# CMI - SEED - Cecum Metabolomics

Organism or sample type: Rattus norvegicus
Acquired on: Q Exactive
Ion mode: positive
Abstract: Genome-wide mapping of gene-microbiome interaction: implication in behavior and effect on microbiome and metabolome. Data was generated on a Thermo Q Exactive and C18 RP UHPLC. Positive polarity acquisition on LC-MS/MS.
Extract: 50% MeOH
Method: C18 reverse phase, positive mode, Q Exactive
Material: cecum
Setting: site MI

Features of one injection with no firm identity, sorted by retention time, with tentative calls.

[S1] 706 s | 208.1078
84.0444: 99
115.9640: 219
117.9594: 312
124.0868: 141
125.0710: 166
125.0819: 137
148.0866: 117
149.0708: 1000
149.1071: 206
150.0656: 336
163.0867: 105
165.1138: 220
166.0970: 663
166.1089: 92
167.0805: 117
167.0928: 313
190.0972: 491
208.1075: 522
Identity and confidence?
Best ion formula, uncertain: C10H14N3O2+. Estimated probability 0.52.
Chance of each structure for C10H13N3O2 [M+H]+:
N-(3-acetamido-5-aminophenyl)acetamide, CC(=O)Nc1cc(N)cc(NC(C)=O)c1 0.10
N-(3-acetamido-4-aminophenyl)acetamide, CC(=O)Nc1ccc(N)c(NC(C)=O)c1 0.05
N-(4-acetamido-3-aminophenyl)acetamide, CC(=O)Nc1ccc(NC(C)=O)c(N)c1 0.03
none of these 0.82
Peak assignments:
m/z 84.0444 C4H6NO+
m/z 124.0868 C6H10N3+ (C4H4O2 lost)
m/z 125.0710 C6H9N2O+ (C4H5NO lost)
m/z 148.0866 C8H10N3+ (C2H4O2 lost)
m/z 149.0708 C8H9N2O+ (C2H5NO lost)
m/z 149.1071 C9H13N2+ (CHNO2 lost)
m/z 150.0656 C7H8N3O+ (C3H6O lost)
m/z 163.0867 C9H11N2O+ (CH3NO lost)
m/z 166.0970 C8H12N3O+ (C2H2O lost)
m/z 167.0805 C8H11N2O2+ (C2H3N lost)
m/z 190.0972 C10H12N3O+ (H2O lost)
m/z 208.1075 C10H14N3O2+ precursor

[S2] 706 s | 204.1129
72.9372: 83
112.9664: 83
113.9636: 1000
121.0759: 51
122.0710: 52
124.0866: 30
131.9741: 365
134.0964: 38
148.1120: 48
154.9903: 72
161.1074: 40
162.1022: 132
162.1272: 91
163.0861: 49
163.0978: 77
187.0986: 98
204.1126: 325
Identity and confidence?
Best ion formula, uncertain: C11H14N3O+. The call may need more than this one scan.

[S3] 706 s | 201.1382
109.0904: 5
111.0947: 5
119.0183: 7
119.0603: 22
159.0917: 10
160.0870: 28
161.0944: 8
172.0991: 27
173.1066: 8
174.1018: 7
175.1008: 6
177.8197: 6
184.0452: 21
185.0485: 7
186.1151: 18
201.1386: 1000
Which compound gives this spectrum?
Best ion formula, uncertain: C13H17N2+. A better scan would help confirm this.
